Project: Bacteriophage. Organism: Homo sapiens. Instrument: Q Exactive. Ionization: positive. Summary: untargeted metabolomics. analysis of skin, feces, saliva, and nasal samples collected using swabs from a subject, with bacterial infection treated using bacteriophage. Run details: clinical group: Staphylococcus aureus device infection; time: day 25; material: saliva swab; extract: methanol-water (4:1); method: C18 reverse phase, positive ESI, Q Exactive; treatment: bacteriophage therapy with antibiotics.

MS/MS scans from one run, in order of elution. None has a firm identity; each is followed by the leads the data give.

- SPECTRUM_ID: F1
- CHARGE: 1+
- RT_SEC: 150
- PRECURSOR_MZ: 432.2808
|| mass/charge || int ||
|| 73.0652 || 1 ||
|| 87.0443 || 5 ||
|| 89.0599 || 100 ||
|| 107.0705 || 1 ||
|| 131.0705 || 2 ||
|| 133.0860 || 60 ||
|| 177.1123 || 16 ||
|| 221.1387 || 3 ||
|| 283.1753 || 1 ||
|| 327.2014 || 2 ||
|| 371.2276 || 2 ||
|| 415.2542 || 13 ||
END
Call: Likely Nonaethylene glycol, OCCOCCOCCOCCOCCOCCOCCOCCOCCO (C18H38O10, [M+NH4]+).
Fragment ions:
  m/z 87.0443 C4H7O2+
  m/z 89.0599 C4H9O2+ from *CCOCCO
  m/z 133.0860 C6H13O3+ from *CCOCCOCCO
  m/z 177.1123 C8H17O4+ from *CCOCCOCCOCCO
  m/z 415.2542 C18H39O10+ (NH3 lost)
Chance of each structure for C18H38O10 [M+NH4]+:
  88% Nonaethylene glycol, OCCOCCOCCOCCOCCOCCOCCOCCOCCO
  12% something else

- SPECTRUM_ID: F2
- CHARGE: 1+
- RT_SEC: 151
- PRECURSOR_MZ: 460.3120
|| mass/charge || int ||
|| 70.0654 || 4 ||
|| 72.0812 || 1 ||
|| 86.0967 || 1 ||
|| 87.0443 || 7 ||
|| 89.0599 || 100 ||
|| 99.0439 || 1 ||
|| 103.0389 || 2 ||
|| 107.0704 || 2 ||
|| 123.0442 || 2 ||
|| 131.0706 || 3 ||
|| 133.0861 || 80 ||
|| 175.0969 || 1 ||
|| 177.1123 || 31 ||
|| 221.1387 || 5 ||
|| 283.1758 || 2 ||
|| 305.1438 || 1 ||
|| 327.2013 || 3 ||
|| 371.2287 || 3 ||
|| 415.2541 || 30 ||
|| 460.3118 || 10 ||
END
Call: [M+NH4]+ of C20H42O10; best candidate, uncertain: PEG-10EO, CCOCCOCCOCCOCCOCCOCCOCCOCCOCCO. Likely class: Organooxygen compounds.
Fragment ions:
  m/z 87.0443 C4H7O2+
  m/z 89.0599 C4H9O2+
  m/z 133.0861 C6H13O3+
  m/z 177.1123 C8H17O4+
  m/z 221.1387 C10H21O5+
  m/z 415.2541 C18H39O10+ (C2H7N lost)
  m/z 460.3118 C20H46NO10+ precursor
Chance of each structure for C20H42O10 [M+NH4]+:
  55% PEG-10EO, CCOCCOCCOCCOCCOCCOCCOCCOCCOCCO
  45% something else

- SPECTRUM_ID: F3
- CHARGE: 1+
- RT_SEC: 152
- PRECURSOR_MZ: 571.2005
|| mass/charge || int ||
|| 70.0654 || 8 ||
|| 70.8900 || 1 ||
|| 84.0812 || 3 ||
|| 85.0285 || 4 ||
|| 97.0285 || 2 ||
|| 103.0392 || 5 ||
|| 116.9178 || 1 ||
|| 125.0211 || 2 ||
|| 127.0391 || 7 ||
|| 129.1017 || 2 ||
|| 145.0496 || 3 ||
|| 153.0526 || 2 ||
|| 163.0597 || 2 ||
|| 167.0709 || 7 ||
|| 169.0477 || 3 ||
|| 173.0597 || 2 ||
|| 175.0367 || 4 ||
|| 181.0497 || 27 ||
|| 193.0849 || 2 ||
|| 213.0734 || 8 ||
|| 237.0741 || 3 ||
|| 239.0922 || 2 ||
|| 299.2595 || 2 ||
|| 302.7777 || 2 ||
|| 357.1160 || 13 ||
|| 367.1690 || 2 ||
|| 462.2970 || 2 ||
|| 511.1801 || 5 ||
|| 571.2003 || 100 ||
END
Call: Neutral losses: C2H4O2 to 511.1801. By mass alone: 167.0709 C9H11O3+, 127.0391 C6H7O3+, 103.0392 C4H7O3+, 97.0285 C5H5O2+, 85.0285 C4H5O2+, 84.0812 C5H10N+, 70.0654 C4H8N+.

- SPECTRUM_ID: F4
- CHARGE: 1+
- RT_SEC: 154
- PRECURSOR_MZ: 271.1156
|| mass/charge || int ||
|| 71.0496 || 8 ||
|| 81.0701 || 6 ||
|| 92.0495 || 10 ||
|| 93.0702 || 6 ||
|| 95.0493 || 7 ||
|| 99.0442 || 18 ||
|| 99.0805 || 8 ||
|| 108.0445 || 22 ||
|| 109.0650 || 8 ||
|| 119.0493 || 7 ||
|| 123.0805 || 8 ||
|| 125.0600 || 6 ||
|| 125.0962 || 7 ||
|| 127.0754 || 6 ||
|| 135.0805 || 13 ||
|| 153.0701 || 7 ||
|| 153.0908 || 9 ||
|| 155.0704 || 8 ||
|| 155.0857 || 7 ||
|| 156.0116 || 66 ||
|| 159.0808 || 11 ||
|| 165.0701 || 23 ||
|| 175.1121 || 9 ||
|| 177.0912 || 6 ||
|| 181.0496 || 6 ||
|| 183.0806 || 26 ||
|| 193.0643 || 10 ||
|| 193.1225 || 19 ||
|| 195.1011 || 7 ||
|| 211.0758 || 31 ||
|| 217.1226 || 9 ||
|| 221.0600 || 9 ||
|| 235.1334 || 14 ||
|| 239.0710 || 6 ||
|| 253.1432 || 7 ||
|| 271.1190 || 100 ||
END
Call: By mass alone: 155.0857 C12H11+, 135.0805 C9H11O+, 127.0754 C7H11O2+, 125.0962 C8H13O+, 109.0650 C7H9O+, 108.0445 C6H6NO+, 99.0805 C6H11O+, 99.0442 C5H7O2+, 95.0493 C6H7O+, 93.0702 C7H9+, 92.0495 C6H6N+, 81.0701 C6H9+, 71.0496 C4H7O+.

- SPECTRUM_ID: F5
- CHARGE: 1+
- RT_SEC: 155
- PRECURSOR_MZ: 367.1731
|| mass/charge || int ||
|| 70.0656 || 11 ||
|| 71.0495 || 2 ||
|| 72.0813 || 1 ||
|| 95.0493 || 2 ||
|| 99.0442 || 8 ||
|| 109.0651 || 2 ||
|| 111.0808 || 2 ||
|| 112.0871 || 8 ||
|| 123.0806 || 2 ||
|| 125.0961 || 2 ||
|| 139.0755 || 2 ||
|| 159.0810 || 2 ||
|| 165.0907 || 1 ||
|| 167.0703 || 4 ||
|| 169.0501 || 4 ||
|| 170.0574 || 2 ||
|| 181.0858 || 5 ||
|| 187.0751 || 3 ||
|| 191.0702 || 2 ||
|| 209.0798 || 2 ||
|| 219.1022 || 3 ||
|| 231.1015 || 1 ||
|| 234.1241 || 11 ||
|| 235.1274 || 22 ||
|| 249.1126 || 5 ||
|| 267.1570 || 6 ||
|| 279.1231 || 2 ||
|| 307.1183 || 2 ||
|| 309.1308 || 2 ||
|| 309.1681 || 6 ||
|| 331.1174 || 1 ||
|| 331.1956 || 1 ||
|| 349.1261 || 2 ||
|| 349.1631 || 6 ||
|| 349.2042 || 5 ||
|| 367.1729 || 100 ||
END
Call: Ranked ion formulas (unconfirmed): C15H23N6O5+ 0.47. Neutral losses: H2O to 349.1631. By mass alone: 125.0961 C8H13O+, 123.0806 C8H11O+, 112.0871 C5H10N3+, 111.0808 C7H11O+, 109.0651 C7H9O+, 99.0442 C5H7O2+, 95.0493 C6H7O+, 72.0813 C4H10N+, 71.0495 C4H7O+, 70.0656 C4H8N+.

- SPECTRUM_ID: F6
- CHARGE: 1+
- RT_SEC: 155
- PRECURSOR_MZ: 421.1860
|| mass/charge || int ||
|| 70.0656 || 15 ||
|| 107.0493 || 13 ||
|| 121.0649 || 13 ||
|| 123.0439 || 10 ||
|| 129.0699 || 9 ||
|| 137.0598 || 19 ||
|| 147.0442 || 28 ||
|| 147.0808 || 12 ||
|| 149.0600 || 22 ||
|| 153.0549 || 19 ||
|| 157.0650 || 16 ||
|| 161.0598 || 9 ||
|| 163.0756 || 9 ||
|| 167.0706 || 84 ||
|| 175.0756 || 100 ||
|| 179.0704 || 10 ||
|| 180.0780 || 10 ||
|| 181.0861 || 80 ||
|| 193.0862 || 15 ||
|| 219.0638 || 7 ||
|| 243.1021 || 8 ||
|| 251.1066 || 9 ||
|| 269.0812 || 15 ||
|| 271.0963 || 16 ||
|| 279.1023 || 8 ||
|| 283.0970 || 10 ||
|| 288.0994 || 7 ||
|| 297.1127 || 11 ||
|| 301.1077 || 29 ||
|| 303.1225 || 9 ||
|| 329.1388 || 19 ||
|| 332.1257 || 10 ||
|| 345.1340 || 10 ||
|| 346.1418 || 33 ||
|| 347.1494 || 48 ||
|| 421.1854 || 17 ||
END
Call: By mass alone: 153.0549 C8H9O3+, 129.0699 C10H9+, 123.0439 C7H7O2+, 121.0649 C8H9O+, 107.0493 C7H7O+, 70.0656 C4H8N+.

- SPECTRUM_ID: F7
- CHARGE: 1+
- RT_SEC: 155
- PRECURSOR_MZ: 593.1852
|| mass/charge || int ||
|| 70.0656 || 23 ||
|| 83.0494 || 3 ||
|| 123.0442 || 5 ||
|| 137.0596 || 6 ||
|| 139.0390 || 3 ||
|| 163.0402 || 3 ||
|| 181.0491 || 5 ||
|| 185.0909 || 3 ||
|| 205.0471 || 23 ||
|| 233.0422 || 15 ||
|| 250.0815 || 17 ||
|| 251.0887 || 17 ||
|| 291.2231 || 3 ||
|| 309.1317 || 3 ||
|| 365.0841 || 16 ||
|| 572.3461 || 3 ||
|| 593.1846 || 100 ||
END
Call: By mass alone: 139.0390 C7H7O3+, 123.0442 C7H7O2+, 83.0494 C5H7O+, 70.0656 C4H8N+.

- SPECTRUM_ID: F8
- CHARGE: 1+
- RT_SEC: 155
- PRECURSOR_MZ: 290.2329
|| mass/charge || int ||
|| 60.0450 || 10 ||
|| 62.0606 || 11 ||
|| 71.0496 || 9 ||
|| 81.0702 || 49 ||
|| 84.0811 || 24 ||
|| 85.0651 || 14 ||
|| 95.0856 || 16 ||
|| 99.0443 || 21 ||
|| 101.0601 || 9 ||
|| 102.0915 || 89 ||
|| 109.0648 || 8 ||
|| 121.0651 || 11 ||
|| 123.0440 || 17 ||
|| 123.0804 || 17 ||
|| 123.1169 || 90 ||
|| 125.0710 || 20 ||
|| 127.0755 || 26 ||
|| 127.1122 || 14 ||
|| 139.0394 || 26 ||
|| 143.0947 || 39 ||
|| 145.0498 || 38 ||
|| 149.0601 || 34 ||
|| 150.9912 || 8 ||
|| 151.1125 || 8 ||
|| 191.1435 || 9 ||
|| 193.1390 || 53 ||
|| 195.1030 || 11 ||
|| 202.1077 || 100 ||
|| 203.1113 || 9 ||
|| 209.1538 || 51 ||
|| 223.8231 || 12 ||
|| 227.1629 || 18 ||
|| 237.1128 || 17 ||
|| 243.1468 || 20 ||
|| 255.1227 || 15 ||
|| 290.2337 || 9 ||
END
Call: Best ion formula, uncertain: C15H32NO4+. A better scan would help confirm this.
Fragment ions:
  m/z 71.0496 C4H7O+
  m/z 81.0702 C6H9+
  m/z 85.0651 C5H9O+
  m/z 95.0856 C7H11+
  m/z 99.0443 C5H7O2+
  m/z 101.0601 C5H9O2+
  m/z 109.0648 C7H9O+
  m/z 121.0651 C8H9O+
  m/z 123.0440 C7H7O2+
  m/z 123.0804 C8H11O+
  m/z 123.1169 C9H15+
  m/z 127.0755 C7H11O2+
  m/z 127.1122 C8H15O+
  m/z 145.0498 C6H9O4+
  m/z 151.1125 C10H15O+
  m/z 191.1435 C13H19O+ (C2H13NO3 lost)
  m/z 209.1538 C13H21O2+ (C2H11NO2 lost)
  m/z 290.2337 C15H32NO4+ precursor

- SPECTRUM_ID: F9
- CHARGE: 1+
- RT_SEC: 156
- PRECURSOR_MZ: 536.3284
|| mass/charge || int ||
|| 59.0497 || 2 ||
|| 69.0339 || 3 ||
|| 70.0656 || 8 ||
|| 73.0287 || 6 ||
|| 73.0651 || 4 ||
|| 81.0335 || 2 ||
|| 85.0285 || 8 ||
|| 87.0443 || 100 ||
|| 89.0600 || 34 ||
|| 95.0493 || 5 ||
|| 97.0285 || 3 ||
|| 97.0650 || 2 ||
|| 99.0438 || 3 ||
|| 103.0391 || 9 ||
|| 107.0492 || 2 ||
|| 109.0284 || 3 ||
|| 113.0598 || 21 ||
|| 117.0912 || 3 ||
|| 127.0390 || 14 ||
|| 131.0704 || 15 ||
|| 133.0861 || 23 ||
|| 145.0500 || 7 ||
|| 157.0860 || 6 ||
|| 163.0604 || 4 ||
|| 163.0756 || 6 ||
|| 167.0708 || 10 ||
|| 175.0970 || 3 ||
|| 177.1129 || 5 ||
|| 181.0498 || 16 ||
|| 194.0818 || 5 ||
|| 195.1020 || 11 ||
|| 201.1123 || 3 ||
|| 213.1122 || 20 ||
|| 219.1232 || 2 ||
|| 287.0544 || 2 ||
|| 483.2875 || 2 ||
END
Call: C22H50NO13+; most likely C22H46O13 as [M+NH4]+. No structure assigned. A better scan would help confirm this.
Fragment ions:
  m/z 73.0287 C3H5O2+
  m/z 73.0651 C4H9O+
  m/z 85.0285 C4H5O2+
  m/z 87.0443 C4H7O2+
  m/z 89.0600 C4H9O2+
  m/z 95.0493 C6H7O+
  m/z 103.0391 C4H7O3+
  m/z 113.0598 C6H9O2+
  m/z 127.0390 C6H7O3+
  m/z 131.0704 C6H11O3+
  m/z 133.0861 C6H13O3+
  m/z 145.0500 C6H9O4+
  m/z 157.0860 C8H13O3+
  m/z 163.0604 C6H11O5+
  m/z 163.0756 C10H11O2+
  m/z 167.0708 C9H11O3+
  m/z 177.1129 C8H17O4+
  m/z 181.0498 C9H9O4+
  m/z 194.0818 C10H12NO3+
  m/z 195.1020 C11H15O3+
  m/z 213.1122 C11H17O4+

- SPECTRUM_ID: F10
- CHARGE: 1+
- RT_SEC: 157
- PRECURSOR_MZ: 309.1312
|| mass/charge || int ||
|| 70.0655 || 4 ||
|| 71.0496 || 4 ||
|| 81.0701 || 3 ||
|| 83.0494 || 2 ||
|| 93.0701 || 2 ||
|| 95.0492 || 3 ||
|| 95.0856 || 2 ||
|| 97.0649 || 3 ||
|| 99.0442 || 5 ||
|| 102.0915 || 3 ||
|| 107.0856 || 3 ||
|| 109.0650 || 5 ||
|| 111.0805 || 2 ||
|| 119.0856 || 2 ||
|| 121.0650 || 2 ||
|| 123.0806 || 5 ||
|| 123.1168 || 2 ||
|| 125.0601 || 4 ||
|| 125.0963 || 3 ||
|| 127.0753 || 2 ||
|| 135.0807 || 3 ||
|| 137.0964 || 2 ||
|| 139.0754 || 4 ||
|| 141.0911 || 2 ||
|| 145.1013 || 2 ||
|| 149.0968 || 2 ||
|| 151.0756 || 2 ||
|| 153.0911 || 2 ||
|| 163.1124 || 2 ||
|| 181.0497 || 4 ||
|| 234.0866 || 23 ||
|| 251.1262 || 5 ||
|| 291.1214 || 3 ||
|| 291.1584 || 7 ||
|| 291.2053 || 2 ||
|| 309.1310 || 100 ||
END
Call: Neutral losses: H2O to 291.1214. By mass alone: 163.1124 C11H15O+, 149.0968 C10H13O+, 145.1013 C11H13+, 141.0911 C8H13O2+, 137.0964 C9H13O+, 135.0807 C9H11O+, 127.0753 C7H11O2+, 125.0963 C8H13O+, 125.0601 C7H9O2+, 123.1168 C9H15+, 123.0806 C8H11O+, 121.0650 C8H9O+, 119.0856 C9H11+, 111.0805 C7H11O+, 109.0650 C7H9O+, 107.0856 C8H11+, 102.0915 C5H12NO+, 99.0442 C5H7O2+, 97.0649 C6H9O+, 95.0856 C7H11+, 95.0492 C6H7O+, 93.0701 C7H9+, 83.0494 C5H7O+, 81.0701 C6H9+, 71.0496 C4H7O+, 70.0655 C4H8N+.

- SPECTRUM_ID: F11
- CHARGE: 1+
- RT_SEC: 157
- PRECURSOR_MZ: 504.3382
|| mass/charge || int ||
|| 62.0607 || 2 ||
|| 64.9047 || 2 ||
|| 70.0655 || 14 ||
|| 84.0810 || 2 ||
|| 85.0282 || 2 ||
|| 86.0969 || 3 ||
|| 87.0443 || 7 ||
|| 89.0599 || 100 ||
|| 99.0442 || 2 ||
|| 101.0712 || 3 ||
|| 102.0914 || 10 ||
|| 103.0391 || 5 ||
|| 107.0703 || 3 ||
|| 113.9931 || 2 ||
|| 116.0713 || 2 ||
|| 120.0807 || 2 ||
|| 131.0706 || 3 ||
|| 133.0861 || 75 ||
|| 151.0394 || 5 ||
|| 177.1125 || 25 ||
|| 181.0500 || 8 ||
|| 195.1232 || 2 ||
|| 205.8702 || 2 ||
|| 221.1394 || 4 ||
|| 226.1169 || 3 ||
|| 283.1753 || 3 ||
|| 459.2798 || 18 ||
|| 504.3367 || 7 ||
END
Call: [M+NH4]+ of C22H46O11; best candidate, uncertain: CCOCCOCCOCCOCCOCCOCCOCCOCCOCCOCCO.
Fragment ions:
  m/z 87.0443 C4H7O2+
  m/z 89.0599 C4H9O2+
  m/z 103.0391 C4H7O3+
  m/z 133.0861 C6H13O3+
  m/z 151.0394 C8H7O3+
  m/z 177.1125 C8H17O4+
  m/z 181.0500 C9H9O4+
  m/z 459.2798 C20H43O11+ (C2H7N lost)
  m/z 504.3367 C22H50NO11+ precursor
Chance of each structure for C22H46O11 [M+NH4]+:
  62% CCOCCOCCOCCOCCOCCOCCOCCOCCOCCOCCO
  3% OCCOCCOCCOCCOCCCCOCCOCCOCCOCCOCCO
  35% something else

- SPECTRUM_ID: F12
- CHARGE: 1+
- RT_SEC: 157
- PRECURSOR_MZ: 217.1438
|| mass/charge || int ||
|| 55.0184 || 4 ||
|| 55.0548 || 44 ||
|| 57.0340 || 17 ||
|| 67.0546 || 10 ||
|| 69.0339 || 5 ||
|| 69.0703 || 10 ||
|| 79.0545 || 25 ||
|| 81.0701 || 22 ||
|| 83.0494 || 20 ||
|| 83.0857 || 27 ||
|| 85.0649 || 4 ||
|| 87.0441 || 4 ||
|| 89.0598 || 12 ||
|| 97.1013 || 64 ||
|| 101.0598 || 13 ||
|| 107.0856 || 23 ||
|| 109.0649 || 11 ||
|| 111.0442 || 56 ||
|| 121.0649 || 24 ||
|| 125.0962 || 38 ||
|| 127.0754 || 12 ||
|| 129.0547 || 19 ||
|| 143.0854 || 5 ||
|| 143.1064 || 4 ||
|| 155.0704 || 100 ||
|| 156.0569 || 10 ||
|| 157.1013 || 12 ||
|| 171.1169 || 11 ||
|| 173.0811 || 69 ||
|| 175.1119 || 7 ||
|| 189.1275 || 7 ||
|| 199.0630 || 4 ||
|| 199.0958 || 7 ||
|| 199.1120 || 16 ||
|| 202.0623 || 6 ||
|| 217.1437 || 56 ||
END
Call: Tentatively the lipid MG 8:1 (C11H20O4, [M+H]+).
Fragment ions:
  m/z 55.0548 C4H7+
  m/z 57.0340 C3H5O+
  m/z 67.0546 C5H7+
  m/z 69.0339 C4H5O+
  m/z 69.0703 C5H9+
  m/z 79.0545 C6H7+
  m/z 81.0701 C6H9+
  m/z 83.0494 C5H7O+
  m/z 83.0857 C6H11+
  m/z 85.0649 C5H9O+
  m/z 89.0598 C4H9O2+
  m/z 97.1013 C7H13+
  m/z 101.0598 C5H9O2+
  m/z 107.0856 C8H11+
  m/z 109.0649 C7H9O+
  m/z 111.0442 C6H7O2+
  m/z 121.0649 C8H9O+ (C3H12O3 lost)
  m/z 125.0962 C8H13O+ (C3H8O3 lost)
  m/z 127.0754 C7H11O2+ (C4H10O2 lost)
  m/z 129.0547 C6H9O3+ (C5H12O lost)
  m/z 143.1064 C8H15O2+ (C3H6O2 lost)
  m/z 155.0704 C8H11O3+ (C3H10O lost)
  m/z 173.0811 C8H13O4+ (C3H8 lost)
  m/z 217.1437 C11H21O4+ precursor

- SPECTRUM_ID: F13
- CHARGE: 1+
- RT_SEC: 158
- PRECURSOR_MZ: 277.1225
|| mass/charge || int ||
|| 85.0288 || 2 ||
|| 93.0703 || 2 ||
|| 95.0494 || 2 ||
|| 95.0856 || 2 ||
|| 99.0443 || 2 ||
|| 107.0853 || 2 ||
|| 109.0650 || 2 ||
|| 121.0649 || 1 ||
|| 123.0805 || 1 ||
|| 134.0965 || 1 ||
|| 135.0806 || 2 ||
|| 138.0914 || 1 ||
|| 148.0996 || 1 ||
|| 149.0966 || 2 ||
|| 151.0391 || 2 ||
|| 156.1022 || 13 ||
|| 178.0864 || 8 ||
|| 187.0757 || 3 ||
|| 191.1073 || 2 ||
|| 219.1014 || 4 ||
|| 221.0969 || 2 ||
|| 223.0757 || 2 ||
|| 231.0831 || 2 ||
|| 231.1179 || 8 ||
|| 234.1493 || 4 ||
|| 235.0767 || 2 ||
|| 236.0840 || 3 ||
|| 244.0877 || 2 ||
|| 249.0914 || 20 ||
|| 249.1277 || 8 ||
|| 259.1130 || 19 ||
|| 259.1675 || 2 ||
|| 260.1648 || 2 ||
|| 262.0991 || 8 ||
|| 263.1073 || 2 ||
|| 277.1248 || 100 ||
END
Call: Neutral losses: H2O to 259.1130, CO to 249.1277, C2H4 to 249.0914, CH2O2 to 231.1179. By mass alone: 156.1022 C8H14NO2+, 138.0914 C8H12NO+, 134.0965 C9H12N+, 123.0805 C8H11O+, 109.0650 C7H9O+, 107.0853 C8H11+, 99.0443 C5H7O2+, 95.0856 C7H11+, 95.0494 C6H7O+, 93.0703 C7H9+, 85.0288 C4H5O2+.

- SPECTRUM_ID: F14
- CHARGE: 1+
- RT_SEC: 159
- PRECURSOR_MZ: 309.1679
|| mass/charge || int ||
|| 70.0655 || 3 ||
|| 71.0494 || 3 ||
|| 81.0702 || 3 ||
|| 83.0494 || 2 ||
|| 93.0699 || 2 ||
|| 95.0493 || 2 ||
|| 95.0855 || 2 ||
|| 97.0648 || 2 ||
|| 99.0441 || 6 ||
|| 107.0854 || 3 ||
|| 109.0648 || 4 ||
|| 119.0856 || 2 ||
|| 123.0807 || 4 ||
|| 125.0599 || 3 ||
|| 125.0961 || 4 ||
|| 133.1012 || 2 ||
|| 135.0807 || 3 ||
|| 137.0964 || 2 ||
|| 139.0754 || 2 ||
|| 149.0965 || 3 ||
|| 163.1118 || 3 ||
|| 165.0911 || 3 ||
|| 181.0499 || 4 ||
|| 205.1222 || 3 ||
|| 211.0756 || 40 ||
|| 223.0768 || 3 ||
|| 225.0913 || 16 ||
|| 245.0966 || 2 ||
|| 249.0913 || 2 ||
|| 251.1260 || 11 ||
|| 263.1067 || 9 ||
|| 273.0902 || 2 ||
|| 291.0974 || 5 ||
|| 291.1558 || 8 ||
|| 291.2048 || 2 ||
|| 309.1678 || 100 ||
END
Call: Best ion formula, uncertain: C15H26NaO5+. A better scan would help confirm this.

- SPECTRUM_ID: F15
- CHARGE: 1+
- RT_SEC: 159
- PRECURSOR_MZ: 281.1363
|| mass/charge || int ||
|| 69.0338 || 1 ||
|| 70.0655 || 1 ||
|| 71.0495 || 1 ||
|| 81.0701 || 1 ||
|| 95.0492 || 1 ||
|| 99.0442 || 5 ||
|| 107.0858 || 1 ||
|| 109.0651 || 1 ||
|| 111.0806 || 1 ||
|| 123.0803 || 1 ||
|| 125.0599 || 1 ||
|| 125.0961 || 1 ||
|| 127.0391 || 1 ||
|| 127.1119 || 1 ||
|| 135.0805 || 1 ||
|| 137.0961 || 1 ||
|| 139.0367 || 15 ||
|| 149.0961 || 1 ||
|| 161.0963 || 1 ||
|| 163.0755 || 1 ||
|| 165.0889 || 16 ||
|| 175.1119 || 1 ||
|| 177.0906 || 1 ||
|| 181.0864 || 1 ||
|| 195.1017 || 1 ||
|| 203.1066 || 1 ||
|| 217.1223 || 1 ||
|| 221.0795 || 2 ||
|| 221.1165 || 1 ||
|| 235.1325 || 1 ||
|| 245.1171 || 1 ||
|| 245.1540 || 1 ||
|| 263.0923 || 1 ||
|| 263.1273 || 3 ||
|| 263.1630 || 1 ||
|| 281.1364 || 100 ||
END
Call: C13H22NaO5+; most likely C13H22O5 as [M+Na]+. No structure assigned.
Fragment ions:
  m/z 69.0338 C4H5O+
  m/z 71.0495 C4H7O+
  m/z 95.0492 C6H7O+
  m/z 99.0442 C5H7O2+
  m/z 107.0858 C8H11+
  m/z 109.0651 C7H9O+
  m/z 111.0806 C7H11O+
  m/z 123.0803 C8H11O+
  m/z 125.0599 C7H9O2+
  m/z 125.0961 C8H13O+
  m/z 127.0391 C6H7O3+
  m/z 127.1119 C8H15O+
  m/z 135.0805 C9H11O+
  m/z 137.0961 C9H13O+
  m/z 139.0367 C5H8NaO3+
  m/z 149.0961 C10H13O+
  m/z 161.0963 C11H13O+
  m/z 163.0755 C10H11O2+
  m/z 165.0889 C8H14NaO2+
  m/z 175.1119 C12H15O+
  m/z 177.0906 C11H13O2+
  m/z 181.0864 C10H13O3+
  m/z 195.1017 C11H15O3+ (C2H7NaO2 lost)
  m/z 203.1066 C13H15O2+ (H7NaO3 lost)
  m/z 221.0795 C10H14NaO4+ (C3H8O lost)
  m/z 221.1165 C13H17O3+ (H5NaO2 lost)
  m/z 281.1364 C13H22NaO5+ precursor
